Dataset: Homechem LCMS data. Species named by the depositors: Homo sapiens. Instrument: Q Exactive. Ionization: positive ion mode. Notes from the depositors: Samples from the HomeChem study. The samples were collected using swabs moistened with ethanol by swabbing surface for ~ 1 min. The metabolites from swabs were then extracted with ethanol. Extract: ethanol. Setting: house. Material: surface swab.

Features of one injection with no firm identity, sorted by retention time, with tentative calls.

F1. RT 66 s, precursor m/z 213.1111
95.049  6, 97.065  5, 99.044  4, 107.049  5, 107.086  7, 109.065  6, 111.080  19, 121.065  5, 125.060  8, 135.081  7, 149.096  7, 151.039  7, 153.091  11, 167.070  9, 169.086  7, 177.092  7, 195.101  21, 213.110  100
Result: Mass differences fit H2O to 195.101, C2H6O to 167.070. Fragments with one fitting formula: 153.091 C9H13O2+, 125.060 C7H9O2+, 121.065 C8H9O+, 111.080 C7H11O+, 109.065 C7H9O+, 107.086 C8H11+, 107.049 C7H7O+, 99.044 C5H7O2+, 97.065 C6H9O+, 95.049 C6H7O+.

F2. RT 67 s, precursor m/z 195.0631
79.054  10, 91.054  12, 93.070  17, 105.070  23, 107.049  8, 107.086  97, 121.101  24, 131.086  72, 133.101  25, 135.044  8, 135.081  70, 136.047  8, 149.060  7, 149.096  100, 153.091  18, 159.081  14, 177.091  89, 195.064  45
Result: Tentative composition C8H12NaO4+.

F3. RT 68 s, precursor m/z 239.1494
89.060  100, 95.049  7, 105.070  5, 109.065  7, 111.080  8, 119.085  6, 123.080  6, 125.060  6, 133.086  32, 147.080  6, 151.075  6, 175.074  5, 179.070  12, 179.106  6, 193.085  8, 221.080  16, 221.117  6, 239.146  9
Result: Likely pentaethylene glycol, OCCOCCOCCOCCOCCO (C10H22O6, [M+H]+). Likely class: Organooxygen compounds. Confidence 0.84.
Possible structures for C10H22O6 [M+H]+ (probability): pentaethylene glycol, OCCOCCOCCOCCOCCO 0.84; none of these 0.16
Fragment ions: 151.075 C9H11O2+ loss of CH12O4; 125.060 C7H9O2+ loss of C3H14O4; 119.085 C9H11+ loss of CH12O6; 111.080 C7H11O+ loss of C3H12O5; 109.065 C7H9O+ loss of C3H14O5; 105.070 C8H9+ loss of C2H14O6; 95.049 C6H7O+ loss of C4H16O5; 89.060 C4H9O2+ (*CCOCCO)

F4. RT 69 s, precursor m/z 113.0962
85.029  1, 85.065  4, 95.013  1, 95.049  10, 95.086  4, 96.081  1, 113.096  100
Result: C7H13O+; most likely C7H12O as [M+H]+. No structure assigned.

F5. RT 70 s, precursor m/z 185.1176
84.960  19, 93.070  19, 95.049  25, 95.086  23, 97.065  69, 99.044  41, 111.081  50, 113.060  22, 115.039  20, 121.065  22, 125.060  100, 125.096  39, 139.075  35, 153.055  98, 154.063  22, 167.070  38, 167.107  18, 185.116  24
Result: C10H17O3+; most likely C10H16O3 as [M+H]+. No structure assigned. Confidence 0.86.
Fragment ions: 185.116 C10H17O3+ (precursor); 167.107 C10H15O2+ loss of H2O; 139.075 C8H11O2+ loss of C2H6O; 125.060 C7H9O2+ loss of C3H8O; 121.065 C8H9O+ loss of C2H8O2; 115.039 C5H7O3+ loss of C5H10; 113.060 C6H9O2+ loss of C4H8O; 111.081 C7H11O+ loss of C3H6O2; 99.044 C5H7O2+ loss of C5H10O; 97.065 C6H9O+ loss of C4H8O2; 95.086 C7H11+ loss of C3H6O3; 95.049 C6H7O+ loss of C4H10O2; 93.070 C7H9+ loss of C3H8O3

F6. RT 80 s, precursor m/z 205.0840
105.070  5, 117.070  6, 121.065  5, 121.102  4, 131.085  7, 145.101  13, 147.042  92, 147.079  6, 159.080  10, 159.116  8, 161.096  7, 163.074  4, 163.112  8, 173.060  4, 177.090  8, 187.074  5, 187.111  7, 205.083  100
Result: Tentative composition C10H14NaO3+. Confidence 0.73.
Possible structures for C10H14O3 [M+Na]+ (probability): 2,2,6-trimethyl-7,7a-dihydro-3aH-1,3-benzodioxol-4-one, CC1=CC(=O)C2OC(C)(C)OC2C1 0.09; 2,2-dimethyl-4,4a,8,8a-tetrahydro-1,3-benzodioxin-5-one, CC1(C)OCC2C(=O)C=CCC2O1 0.07; 5-[(4S)-2,2-dimethyl-1,3-dioxolan-4-yl]penta-2,4-dienal, CC1(C)OCC(C=CC=CC=O)O1 0.06; 2,2,3a-trimethyl-4,7a-dihydro-1,3-benzodioxol-5-one, CC1(C)OC2C=CC(=O)CC2(C)O1 0.04; 2,2,7a-trimethyl-3a,4-dihydro-1,3-benzodioxol-5-one, CC1(C)OC2CC(=O)C=CC2(C)O1 0.03; none of these 0.71
Fragment ions: 205.083 C10H14NaO3+ (precursor); 147.042 C7H8NaO2+ loss of C3H6O; 131.085 C10H11+ loss of H3NaO3; 121.065 C8H9O+ loss of C2H5NaO2; 117.070 C9H9+ loss of CH5NaO3; 105.070 C8H9+ loss of C2H5NaO3

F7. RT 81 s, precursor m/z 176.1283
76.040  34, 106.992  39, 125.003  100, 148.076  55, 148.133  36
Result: C8H18NO3+; most likely C8H17NO3 as [M+H]+. No structure assigned.

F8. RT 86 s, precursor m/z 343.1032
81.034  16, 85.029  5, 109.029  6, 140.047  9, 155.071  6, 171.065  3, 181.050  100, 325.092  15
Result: Tentatively COc1cc(C(=O)OCC2OC(O)C(O)C(O)C2O)cc(OC)c1O or a related isomer (C15H20O10, [M+H-H2O]+). Likely class: Tannins. Confidence 0.59.
Possible structures for C15H20O10 [M+H-H2O]+ (probability): COc1cc(C(=O)OCC2OC(O)C(O)C(O)C2O)cc(OC)c1O 0.59; Benzoic acid + 1O, 2MeO, O-Hex, COc1cc(C(=O)OC2OC(CO)C(O)C(O)C2O)cc(OC)c1O 0.05; none of these 0.36
Fragment ions: 325.092 C15H17O8+ loss of H2O; 181.050 C9H9O4+ loss of C6H10O5; 155.071 C8H11O3+ loss of C7H8O6; 109.029 C6H5O2+; 85.029 C4H5O2+; 81.034 C5H5O+

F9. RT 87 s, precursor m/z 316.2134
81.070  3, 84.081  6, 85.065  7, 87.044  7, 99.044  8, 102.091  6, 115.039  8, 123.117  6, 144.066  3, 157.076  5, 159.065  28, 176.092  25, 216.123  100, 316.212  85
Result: Tentatively COC(=O)CCC(=O)OCCN1C(C)(C)CC(O)CC1(C)C (C16H29NO5, [M+H]+). Confidence 0.66.
Possible structures for C16H29NO5 [M+H]+ (probability): COC(=O)CCC(=O)OCCN1C(C)(C)CC(O)CC1(C)C 0.66; C=C(CC(=O)OC)OOCCN1C(C)(C)CC(O)CC1(C)C 0.06; COC(=O)CCC(=O)OCCN1C(C)(C)CCC(O)C1(C)C 0.03; none of these 0.25
Fragment ions: 316.212 C16H30NO5+ (precursor); 216.123 C10H18NO4+ loss of C6H12O; 176.092 C7H14NO4+ loss of C9H16O; 159.065 C7H11O4+ loss of C9H19NO; 123.117 C9H15+ loss of C7H15NO5; 115.039 C5H7O3+; 102.091 C5H12NO+; 99.044 C5H7O2+; 87.044 C4H7O2+; 85.065 C5H9O+; 84.081 C5H10N+

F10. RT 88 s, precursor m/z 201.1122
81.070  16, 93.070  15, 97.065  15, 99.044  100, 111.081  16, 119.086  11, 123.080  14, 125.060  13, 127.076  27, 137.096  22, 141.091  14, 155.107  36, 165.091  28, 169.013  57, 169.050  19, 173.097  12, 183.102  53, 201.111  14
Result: C10H17O4+; most likely C10H16O4 as [M+H]+. No structure assigned. Confidence 0.88.
Possible structures for C10H16O4 [M+H]+ (probability): 6,9-dioxo-decanoic acid, CC(=O)CCC(=O)CCCCC(=O)O 0.31; none of these 0.69
Fragment ions: 201.111 C10H17O4+ (precursor); 183.102 C10H15O3+ loss of H2O; 165.091 C10H13O2+ loss of 2 H2O; 155.107 C9H15O2+ loss of CH2O2; 141.091 C8H13O2+ loss of C2H4O2; 137.096 C9H13O+ loss of CH2O2 + H2O; 127.076 C7H11O2+ loss of C3H6O2; 125.060 C7H9O2+ loss of C3H8O2; 119.086 C9H11+ loss of CH6O4; 111.081 C7H11O+ loss of C3H6O3; 99.044 C5H7O2+ loss of C5H10O2; 97.065 C6H9O+ loss of C4H8O3; 93.070 C7H9+ loss of C3H8O4; 81.070 C6H9+ loss of C4H8O4

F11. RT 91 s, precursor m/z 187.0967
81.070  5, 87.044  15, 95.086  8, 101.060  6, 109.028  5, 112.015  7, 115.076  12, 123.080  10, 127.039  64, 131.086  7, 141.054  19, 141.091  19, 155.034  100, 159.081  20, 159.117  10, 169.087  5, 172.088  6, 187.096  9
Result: C9H15O4+; most likely C9H14O4 as [M+H]+. No structure assigned. Confidence 0.73.
Fragment ions: 187.096 C9H15O4+ (precursor); 169.087 C9H13O3+ loss of H2O; 141.091 C8H13O2+ loss of CH2O2; 141.054 C7H9O3+ loss of C2H6O; 127.039 C6H7O3+ loss of C3H8O; 115.076 C6H11O2+ loss of C3H4O2; 109.028 C6H5O2+ loss of C3H10O2; 101.060 C5H9O2+ loss of C4H6O2; 95.086 C7H11+ loss of C2H4O4; 87.044 C4H7O2+ loss of C5H8O2; 81.070 C6H9+ loss of C3H6O4

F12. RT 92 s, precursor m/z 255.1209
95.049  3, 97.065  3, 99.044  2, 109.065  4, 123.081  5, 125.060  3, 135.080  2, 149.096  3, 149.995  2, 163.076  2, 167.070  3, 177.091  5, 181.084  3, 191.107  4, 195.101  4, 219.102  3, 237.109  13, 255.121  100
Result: Tentative composition C11H20NaO5+. This scan alone may not settle the call. Confidence 0.82.
Fragment ions: 255.121 C11H20NaO5+ (precursor); 237.109 C11H18NaO4+ loss of H2O; 181.084 C8H14NaO3+ loss of C3H6O2; 177.091 C11H13O2+ loss of H7NaO3; 167.070 C9H11O3+ loss of C2H9NaO2; 163.076 C10H11O2+ loss of CH9NaO3; 125.060 C7H9O2+ loss of C4H11NaO3; 109.065 C7H9O+ loss of C4H11NaO4; 99.044 C5H7O2+ loss of C6H13NaO3; 97.065 C6H9O+ loss of C5H11NaO4; 95.049 C6H7O+ loss of C5H13NaO4

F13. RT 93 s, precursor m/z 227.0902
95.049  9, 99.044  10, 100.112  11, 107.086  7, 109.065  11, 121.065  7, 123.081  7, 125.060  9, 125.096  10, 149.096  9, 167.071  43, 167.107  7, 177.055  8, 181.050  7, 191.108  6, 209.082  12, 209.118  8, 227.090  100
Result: Fragments with one fitting formula: 167.107 C10H15O2+, 167.071 C9H11O3+, 125.060 C7H9O2+, 121.065 C8H9O+, 109.065 C7H9O+, 107.086 C8H11+, 99.044 C5H7O2+, 95.049 C6H7O+.

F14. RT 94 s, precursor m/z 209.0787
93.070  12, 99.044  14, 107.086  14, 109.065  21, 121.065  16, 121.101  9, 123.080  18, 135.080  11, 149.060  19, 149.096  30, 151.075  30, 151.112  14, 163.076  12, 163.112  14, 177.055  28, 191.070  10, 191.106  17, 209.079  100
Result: Fragments with one fitting formula: 109.065 C7H9O+, 107.086 C8H11+, 99.044 C5H7O2+, 93.070 C7H9+.

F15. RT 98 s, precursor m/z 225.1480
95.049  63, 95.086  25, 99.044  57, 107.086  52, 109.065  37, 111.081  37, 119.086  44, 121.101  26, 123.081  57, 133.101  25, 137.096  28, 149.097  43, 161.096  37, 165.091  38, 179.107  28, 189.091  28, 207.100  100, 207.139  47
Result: C13H21O3+; most likely C13H20O3 as [M+H]+. No structure assigned. Confidence 0.89.
Fragment ions: 207.139 C13H19O2+ loss of H2O; 179.107 C11H15O2+ loss of C2H6O; 165.091 C10H13O2+ loss of C3H8O; 161.096 C11H13O+ loss of C2H8O2; 137.096 C9H13O+ loss of C4H8O2; 119.086 C9H11+ loss of C4H10O3; 111.081 C7H11O+ loss of C6H10O2; 109.065 C7H9O+ loss of C6H12O2; 107.086 C8H11+ loss of C5H10O3; 99.044 C5H7O2+ loss of C8H14O; 95.086 C7H11+ loss of C6H10O3; 95.049 C6H7O+ loss of C7H14O2

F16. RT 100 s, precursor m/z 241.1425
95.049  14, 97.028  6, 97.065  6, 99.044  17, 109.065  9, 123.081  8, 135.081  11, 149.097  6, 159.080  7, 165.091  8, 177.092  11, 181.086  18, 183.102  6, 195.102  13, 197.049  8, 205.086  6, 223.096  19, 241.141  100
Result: Fragments with one fitting formula: 109.065 C7H9O+, 99.044 C5H7O2+, 97.065 C6H9O+, 97.028 C5H5O2+, 95.049 C6H7O+.

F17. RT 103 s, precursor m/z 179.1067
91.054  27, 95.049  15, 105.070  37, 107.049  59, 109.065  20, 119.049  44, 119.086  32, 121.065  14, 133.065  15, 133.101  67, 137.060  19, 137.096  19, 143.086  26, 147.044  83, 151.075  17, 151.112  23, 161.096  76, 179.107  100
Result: C11H15O2+; most likely C11H14O2 as [M+H]+. No structure assigned. Confidence 0.74.
Possible structures (probability): Loliolide, CC1(C)CC(O)CC2(C)OC(=O)C=C12 as [M+H-H2O]+ 0.19; 4a,7-dimethyl-6,8a-dihydro-5H-chromen-2-one, CC1=CC2OC(=O)C=CC2(C)CC1 as [M+H]+ 0.04; none of these 0.77
Fragment ions: 179.107 C11H15O2+ (precursor); 161.096 C11H13O+ loss of H2O; 151.112 C10H15O+ loss of CO; 151.075 C9H11O2+ loss of C2H4; 143.086 C11H11+ loss of 2 H2O; 137.096 C9H13O+ loss of C2H2O; 137.060 C8H9O2+ loss of C3H6; 133.065 C9H9O+ loss of C2H6O; 121.065 C8H9O+ loss of C3H6O; 119.086 C9H11+ loss of C2H4O2; 119.049 C8H7O+ loss of C3H8O; 109.065 C7H9O+ loss of C4H6O; 107.049 C7H7O+ loss of C4H8O; 105.070 C8H9+ loss of C3H6O2; 95.049 C6H7O+ loss of C5H8O; 91.054 C7H7+ loss of C4H8O2

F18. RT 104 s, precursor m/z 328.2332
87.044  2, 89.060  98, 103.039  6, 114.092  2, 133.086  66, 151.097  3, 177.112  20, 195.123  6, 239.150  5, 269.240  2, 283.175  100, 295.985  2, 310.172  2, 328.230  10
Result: Tentatively CCOCCOCCOCCOCCOCCOCCO (C14H30O7, [M+NH4]+). Likely class: Organooxygen compounds. Confidence 0.63.
Possible structures for C14H30O7 [M+NH4]+ (probability): CCOCCOCCOCCOCCOCCOCCO 0.63; none of these 0.37
Fragment ions: 328.230 C14H34NO7+ (precursor); 283.175 C12H27O7+ loss of C2H7N; 239.150 C10H23O6+ loss of C4H11NO; 195.123 C8H19O5+ loss of C6H15NO2; 177.112 C8H17O4+ loss of C6H17NO3; 103.039 C4H7O3+; 89.060 C4H9O2+

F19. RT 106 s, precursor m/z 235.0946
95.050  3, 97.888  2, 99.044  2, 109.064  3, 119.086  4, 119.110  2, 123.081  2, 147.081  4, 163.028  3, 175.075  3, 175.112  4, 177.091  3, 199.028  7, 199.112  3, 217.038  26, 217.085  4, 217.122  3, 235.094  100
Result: Mass differences fit H2O to 217.085. Fragments with one fitting formula: 119.086 C9H11+, 109.064 C7H9O+, 99.044 C5H7O2+, 95.050 C6H7O+.

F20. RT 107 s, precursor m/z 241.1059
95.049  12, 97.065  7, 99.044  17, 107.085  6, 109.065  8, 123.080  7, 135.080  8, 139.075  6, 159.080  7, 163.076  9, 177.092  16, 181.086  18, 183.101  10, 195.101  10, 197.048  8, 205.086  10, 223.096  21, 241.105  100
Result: Tentative composition C10H18NaO5+. This ion alone may not settle the call. Confidence 0.87.
Fragment ions: 241.105 C10H18NaO5+ (precursor); 183.101 C10H15O3+ loss of H3NaO2; 181.086 C10H13O3+ loss of H5NaO2; 163.076 C10H11O2+ loss of H7NaO3; 139.075 C8H11O2+ loss of C2H7NaO3; 109.065 C7H9O+ loss of C3H9NaO4; 107.085 C8H11+ loss of C2H7NaO5; 99.044 C5H7O2+ loss of C5H11NaO3; 97.065 C6H9O+ loss of C4H9NaO4; 95.049 C6H7O+ loss of C4H11NaO4

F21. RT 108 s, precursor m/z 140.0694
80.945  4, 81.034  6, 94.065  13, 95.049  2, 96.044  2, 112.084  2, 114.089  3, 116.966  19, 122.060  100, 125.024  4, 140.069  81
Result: Fragments with one fitting formula: 122.060 C7H8NO+, 94.065 C6H8N+, 81.034 C5H5O+.

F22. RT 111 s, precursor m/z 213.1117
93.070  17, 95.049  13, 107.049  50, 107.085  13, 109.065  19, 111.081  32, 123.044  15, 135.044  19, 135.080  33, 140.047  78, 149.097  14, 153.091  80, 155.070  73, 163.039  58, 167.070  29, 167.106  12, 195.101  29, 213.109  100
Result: Mass differences fit H2O to 195.101, CH2O2 to 167.106, C2H6O to 167.070, C2H4O2 to 153.091. Tentative formulas, best first: C11H17O4+ 0.84. If right, neutral C11H16O4, [M+H]+. If C11H17O4+: assigned ions: 195.101 C11H15O3+, 167.106 C10H15O2+, 167.070 C9H11O3+, 155.070 C8H11O3+, 153.091 C9H13O2+, 135.044 C8H7O2+, 123.044 C7H7O2+, 111.081 C7H11O+, 109.065 C7H9O+, 107.085 C8H11+, 107.049 C7H7O+, 95.049 C6H7O+, 93.070 C7H9+.

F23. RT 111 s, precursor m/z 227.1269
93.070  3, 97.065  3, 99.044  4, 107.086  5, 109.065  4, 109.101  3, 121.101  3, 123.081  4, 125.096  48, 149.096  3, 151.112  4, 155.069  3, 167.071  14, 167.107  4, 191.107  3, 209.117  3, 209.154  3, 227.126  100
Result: Fragments with one fitting formula: 167.071 C9H11O3+, 151.112 C10H15O+, 109.101 C8H13+, 109.065 C7H9O+, 107.086 C8H11+, 99.044 C5H7O2+, 97.065 C6H9O+, 93.070 C7H9+.

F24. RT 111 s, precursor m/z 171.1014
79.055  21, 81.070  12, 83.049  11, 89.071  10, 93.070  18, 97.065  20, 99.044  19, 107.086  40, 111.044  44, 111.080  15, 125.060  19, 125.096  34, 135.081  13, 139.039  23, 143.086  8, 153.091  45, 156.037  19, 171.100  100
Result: The ion is C9H15O3+. This scan alone may not settle the call. Confidence 0.93.
Fragment ions: 171.100 C9H15O3+ (precursor); 153.091 C9H13O2+ loss of H2O; 125.060 C7H9O2+ loss of C2H6O; 111.080 C7H11O+ loss of C2H4O2; 111.044 C6H7O2+ loss of C3H8O; 107.086 C8H11+ loss of CH2O2 + H2O; 99.044 C5H7O2+ loss of C4H8O; 97.065 C6H9O+ loss of C3H6O2; 93.070 C7H9+ loss of C2H6O3; 83.049 C5H7O+ loss of C4H8O2; 81.070 C6H9+ loss of C3H6O3; 79.055 C6H7+ loss of C3H8O3

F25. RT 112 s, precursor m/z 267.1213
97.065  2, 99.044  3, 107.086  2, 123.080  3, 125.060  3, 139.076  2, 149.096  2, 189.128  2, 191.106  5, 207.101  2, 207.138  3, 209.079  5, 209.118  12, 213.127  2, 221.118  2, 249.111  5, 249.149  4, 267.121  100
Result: C12H20NaO5+; most likely C12H20O5 as [M+Na]+. No structure assigned. Confidence 0.85.
Fragment ions: 267.121 C12H20NaO5+ (precursor); 209.118 C12H17O3+ loss of H3NaO2; 209.079 C9H14NaO4+ loss of C3H6O; 207.101 C12H15O3+ loss of H5NaO2; 191.106 C12H15O2+ loss of H5NaO3; 139.076 C8H11O2+ loss of C4H9NaO3; 125.060 C7H9O2+ loss of C5H11NaO3; 107.086 C8H11+ loss of C4H9NaO5; 99.044 C5H7O2+ loss of C7H13NaO3; 97.065 C6H9O+ loss of C6H11NaO4
